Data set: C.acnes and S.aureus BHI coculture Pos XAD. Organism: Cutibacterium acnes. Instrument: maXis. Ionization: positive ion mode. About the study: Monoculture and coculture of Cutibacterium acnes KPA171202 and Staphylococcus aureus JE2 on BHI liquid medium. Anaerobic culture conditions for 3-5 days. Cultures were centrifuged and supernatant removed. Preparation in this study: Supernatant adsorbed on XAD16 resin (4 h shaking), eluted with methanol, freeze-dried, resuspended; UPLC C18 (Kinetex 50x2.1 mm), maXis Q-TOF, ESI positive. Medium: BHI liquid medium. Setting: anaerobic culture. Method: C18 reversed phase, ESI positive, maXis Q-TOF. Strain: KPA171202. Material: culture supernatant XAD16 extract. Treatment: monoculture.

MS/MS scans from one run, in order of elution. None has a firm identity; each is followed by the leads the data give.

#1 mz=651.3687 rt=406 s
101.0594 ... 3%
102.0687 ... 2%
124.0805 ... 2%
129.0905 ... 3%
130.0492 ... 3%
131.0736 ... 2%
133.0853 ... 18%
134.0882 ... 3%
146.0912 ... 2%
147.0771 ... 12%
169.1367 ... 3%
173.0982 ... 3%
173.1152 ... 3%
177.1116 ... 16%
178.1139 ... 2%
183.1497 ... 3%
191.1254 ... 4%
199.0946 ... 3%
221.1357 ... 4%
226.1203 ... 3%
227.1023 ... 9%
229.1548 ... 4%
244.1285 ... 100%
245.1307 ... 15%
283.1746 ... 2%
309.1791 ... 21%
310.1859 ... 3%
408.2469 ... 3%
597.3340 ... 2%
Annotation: Composition C31H51N6O9+; not identified further. A better scan would help confirm this. Estimated probability 0.93.
Peaks:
  309.1791: C16H25N2O4+
  244.1285: C10H18N3O4+
  229.1548: C11H21N2O3+
  147.0771: C5H11N2O3+

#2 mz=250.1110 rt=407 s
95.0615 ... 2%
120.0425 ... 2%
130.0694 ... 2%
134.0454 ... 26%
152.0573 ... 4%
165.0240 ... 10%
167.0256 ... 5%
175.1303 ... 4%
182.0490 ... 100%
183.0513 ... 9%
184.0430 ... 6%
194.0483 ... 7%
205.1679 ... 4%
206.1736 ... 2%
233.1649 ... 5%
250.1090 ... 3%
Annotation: Precursor loses C5H8 to 182.0490.

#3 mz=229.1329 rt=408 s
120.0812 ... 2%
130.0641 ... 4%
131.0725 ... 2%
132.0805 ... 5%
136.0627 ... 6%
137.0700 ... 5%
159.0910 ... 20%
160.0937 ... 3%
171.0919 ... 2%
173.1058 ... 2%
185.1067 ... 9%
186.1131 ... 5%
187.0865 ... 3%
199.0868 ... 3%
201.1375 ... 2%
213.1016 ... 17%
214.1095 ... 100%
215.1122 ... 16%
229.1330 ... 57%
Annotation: [M+H]+ of C14H16N2O, probably Aureusimine B, CC(C)c1ncc(Cc2ccccc2)[nH]c1=O. Class: Diazines. Estimated probability 0.72.
Peaks:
  229.1330: precursor
  214.1095: C13H14N2O+•
  213.1016: C13H13N2O+
  185.1067: C12H13N2+
  159.0910: C10H11N2+
  137.0700: C7H9N2O+
  132.0805: C9H10N+
  130.0641: C9H8N+
Possible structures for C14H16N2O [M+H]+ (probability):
  72% Aureusimine B, CC(C)c1ncc(Cc2ccccc2)[nH]c1=O
  28% none of these

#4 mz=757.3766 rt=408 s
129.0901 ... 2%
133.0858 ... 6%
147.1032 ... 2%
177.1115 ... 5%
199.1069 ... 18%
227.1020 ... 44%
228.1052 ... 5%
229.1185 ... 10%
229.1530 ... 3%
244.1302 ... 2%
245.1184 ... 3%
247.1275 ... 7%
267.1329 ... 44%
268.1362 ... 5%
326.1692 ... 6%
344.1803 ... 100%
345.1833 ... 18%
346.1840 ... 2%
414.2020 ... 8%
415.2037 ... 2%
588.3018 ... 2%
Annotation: Ion formula probably C37H53N6O11+. Estimated probability 0.78.
Peaks:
  414.2020: C22H28N3O5+
  344.1803: C15H26N3O6+
  267.1329: C13H19N2O4+
  247.1275: C10H19N2O5+
  227.1020: C10H15N2O4+
  199.1069: C9H15N2O3+

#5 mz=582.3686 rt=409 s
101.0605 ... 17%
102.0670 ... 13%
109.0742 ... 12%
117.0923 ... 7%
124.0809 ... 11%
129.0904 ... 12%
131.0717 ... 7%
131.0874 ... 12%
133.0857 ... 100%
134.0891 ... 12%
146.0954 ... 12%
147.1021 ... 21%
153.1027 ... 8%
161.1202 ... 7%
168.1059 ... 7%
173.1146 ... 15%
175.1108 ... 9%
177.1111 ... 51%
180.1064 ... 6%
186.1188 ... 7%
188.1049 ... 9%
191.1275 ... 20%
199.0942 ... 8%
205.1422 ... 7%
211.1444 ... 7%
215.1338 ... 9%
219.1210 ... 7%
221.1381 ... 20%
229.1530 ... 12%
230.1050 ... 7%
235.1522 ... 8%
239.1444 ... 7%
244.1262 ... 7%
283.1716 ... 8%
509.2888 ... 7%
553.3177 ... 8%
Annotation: Low-mass fragments fit 153.1027 C8H13N2O+, 147.1021 C7H15O3+, 146.0954 C10H12N+, 101.0605 C5H9O2+.

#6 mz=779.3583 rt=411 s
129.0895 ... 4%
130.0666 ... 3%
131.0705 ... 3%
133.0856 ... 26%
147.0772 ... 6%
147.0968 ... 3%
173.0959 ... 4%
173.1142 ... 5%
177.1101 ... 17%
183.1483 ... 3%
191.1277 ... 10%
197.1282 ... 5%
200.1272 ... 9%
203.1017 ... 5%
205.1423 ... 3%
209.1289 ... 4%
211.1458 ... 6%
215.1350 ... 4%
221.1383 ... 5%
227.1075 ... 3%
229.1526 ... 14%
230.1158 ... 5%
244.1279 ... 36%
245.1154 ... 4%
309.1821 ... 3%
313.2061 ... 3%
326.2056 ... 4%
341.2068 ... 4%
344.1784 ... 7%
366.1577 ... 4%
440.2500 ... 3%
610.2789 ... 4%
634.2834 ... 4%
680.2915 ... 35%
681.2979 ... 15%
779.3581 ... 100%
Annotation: Ion formula probably C37H52N6NaO11+. This ion alone may not settle the call. Estimated probability 0.75.
Peaks:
  779.3581: precursor
  313.2061: C11H29N4O6+
  244.1279: C10H18N3O4+
  229.1526: C9H22N2NaO3+
  227.1075: C15H15O2+
  200.1272: C10H18NO3+
  197.1282: C10H17N2O2+
  183.1483: C10H19N2O+
  173.0959: C12H13O+
  147.0772: C8H12NaO+
  131.0705: C6H11O3+

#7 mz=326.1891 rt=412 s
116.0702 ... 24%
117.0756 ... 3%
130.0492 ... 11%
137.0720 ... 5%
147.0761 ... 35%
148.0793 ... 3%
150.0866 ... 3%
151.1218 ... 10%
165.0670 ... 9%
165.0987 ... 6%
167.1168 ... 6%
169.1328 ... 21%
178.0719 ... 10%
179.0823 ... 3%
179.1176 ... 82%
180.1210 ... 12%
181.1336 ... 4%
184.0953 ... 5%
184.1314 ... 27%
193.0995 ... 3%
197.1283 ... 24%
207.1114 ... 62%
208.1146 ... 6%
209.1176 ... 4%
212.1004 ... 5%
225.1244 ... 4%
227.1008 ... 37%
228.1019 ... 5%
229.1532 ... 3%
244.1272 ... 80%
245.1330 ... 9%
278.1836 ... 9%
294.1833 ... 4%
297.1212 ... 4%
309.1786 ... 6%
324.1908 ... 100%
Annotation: Low-mass fragments fit 151.1218 C9H15N2+, 116.0702 C5H10NO2+.

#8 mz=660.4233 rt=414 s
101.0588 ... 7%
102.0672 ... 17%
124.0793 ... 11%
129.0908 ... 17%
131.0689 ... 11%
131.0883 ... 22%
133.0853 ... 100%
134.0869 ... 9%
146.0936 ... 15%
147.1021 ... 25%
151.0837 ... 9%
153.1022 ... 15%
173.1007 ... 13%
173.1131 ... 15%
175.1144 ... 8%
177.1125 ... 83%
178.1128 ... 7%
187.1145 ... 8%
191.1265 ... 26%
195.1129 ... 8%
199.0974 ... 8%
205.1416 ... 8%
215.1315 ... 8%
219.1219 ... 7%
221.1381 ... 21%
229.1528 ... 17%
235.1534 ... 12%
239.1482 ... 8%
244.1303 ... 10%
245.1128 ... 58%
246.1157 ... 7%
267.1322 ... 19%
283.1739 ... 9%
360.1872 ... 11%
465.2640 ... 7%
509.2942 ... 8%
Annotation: Low-mass fragments fit 153.1022 C8H13N2O+, 147.1021 C7H15O3+.

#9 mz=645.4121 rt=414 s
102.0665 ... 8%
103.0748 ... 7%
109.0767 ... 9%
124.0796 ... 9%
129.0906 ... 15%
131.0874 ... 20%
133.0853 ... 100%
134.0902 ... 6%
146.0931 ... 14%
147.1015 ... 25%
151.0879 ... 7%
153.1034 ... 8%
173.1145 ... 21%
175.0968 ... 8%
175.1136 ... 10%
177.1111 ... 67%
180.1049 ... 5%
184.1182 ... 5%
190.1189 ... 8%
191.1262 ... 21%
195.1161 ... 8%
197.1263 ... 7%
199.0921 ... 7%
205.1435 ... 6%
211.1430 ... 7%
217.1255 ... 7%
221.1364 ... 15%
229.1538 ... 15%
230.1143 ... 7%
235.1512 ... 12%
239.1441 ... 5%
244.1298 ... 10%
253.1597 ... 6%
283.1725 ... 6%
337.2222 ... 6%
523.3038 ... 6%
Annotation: Low-mass fragments fit 147.1015 C7H15O3+, 109.0767 C6H9N2+.

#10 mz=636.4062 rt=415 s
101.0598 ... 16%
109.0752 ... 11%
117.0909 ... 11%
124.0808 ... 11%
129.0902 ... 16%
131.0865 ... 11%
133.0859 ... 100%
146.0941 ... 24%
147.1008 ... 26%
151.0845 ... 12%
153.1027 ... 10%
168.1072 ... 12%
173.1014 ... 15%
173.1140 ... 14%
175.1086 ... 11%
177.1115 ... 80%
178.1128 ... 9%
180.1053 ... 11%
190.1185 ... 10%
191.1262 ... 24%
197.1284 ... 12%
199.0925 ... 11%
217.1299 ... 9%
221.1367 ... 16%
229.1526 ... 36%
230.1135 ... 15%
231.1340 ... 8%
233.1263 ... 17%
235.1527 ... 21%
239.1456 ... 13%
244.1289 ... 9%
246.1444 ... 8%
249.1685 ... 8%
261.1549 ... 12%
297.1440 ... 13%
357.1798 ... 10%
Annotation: Low-mass fragments fit 153.1027 C8H13N2O+, 133.0859 C6H13O3+, 109.0752 C6H9N2+, 101.0598 C5H9O2+. Commonly read as 133.0859 (polyethylene glycol unit), though other structures fit.

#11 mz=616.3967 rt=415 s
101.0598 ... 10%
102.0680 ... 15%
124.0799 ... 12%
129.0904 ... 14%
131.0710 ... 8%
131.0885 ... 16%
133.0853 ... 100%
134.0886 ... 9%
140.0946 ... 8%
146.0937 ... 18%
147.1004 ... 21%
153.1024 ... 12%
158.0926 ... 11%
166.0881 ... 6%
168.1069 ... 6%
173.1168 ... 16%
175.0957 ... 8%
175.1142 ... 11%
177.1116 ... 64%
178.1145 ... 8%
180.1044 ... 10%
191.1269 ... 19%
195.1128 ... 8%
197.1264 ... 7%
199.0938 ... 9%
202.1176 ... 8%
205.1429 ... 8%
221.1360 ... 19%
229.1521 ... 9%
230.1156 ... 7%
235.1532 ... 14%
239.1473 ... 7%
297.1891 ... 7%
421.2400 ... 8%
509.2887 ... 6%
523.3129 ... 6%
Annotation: Low-mass fragments fit 153.1024 C8H13N2O+, 131.0710 C6H11O3+, 101.0598 C5H9O2+.

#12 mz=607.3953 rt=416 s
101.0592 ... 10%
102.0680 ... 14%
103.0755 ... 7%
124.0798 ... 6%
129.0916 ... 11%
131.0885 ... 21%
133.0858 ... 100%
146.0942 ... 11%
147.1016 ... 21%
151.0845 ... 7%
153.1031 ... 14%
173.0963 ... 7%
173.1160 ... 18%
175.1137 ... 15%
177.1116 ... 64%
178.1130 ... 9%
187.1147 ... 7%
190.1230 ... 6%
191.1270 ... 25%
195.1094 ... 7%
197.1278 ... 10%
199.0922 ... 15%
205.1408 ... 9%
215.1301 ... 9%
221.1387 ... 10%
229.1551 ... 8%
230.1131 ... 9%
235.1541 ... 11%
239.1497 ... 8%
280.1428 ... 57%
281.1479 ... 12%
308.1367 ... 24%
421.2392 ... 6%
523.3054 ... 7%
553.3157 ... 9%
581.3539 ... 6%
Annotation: Low-mass fragments fit 147.1016 C7H15O3+, 129.0916 C7H13O2+, 103.0755 C5H11O2+.

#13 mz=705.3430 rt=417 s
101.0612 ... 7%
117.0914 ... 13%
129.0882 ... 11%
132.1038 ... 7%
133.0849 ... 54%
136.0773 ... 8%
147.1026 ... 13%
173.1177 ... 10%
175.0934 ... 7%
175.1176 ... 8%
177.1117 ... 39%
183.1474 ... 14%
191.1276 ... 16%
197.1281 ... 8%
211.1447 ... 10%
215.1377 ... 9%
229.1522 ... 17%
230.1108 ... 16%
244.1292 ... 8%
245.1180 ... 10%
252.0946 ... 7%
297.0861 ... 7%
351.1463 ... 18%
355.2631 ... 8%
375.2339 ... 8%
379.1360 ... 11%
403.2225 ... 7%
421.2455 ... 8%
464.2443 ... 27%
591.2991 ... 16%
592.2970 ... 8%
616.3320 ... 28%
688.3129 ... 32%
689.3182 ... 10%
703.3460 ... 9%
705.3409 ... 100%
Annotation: Low-mass fragments fit 173.1177 C9H17O3+, 117.0914 C6H13O2+.

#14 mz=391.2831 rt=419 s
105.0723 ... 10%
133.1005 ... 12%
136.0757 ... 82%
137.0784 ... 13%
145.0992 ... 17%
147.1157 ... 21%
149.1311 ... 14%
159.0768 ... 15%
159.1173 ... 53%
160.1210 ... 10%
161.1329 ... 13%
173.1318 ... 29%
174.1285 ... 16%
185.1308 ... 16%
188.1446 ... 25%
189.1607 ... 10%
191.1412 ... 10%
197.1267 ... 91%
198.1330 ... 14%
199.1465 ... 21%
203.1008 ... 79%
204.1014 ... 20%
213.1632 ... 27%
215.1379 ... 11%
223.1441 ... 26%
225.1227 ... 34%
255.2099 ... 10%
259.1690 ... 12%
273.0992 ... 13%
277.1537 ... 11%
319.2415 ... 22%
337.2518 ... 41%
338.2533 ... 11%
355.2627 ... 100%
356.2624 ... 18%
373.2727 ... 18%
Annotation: [M+H-H2O]+ of C24H40O5; a weak lead is Muricholic acid, CC(CCC(=O)O)C1CCC2C3C(O)C(O)C4CC(O)CCC4(C)C3CCC12C or something close to it. Some main peaks are unassigned, so the spectrum may be mixed.

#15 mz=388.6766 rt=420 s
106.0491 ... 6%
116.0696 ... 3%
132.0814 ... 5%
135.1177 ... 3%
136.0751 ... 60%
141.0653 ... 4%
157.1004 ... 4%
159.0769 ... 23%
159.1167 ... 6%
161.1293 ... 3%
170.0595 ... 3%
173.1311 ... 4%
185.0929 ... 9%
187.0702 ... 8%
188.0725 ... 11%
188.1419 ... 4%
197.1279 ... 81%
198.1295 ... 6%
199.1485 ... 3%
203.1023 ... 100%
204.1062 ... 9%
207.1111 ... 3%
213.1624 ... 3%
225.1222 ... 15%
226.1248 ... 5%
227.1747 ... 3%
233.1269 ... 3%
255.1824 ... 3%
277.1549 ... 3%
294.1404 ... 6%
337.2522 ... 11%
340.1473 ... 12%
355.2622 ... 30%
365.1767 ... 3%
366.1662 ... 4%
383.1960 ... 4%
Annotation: Low-mass fragments fit 159.1167 C12H15+, 106.0491 C3H8NO3+.

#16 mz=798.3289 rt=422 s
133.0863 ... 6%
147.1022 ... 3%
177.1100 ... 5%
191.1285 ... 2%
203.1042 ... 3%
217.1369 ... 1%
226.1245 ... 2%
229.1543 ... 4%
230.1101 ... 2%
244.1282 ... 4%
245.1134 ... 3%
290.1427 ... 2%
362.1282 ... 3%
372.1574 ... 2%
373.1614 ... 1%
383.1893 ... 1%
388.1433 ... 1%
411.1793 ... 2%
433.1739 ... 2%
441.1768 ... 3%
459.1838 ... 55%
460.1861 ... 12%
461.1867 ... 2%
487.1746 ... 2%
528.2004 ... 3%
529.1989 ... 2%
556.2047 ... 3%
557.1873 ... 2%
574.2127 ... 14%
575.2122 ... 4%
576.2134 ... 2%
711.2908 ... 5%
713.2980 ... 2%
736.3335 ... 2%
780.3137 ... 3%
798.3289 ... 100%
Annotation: Ion C35H49N7NaO13+, likely [M+Na]+ of C35H49N7O13; structure open. This ion alone may not settle the call. Estimated probability 0.78.
Peaks:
  798.3289: precursor
  780.3137: C35H47N7NaO12+
  711.2908: C32H44N6NaO11+
  147.1022: C7H15O3+
  133.0863: C6H13O3+
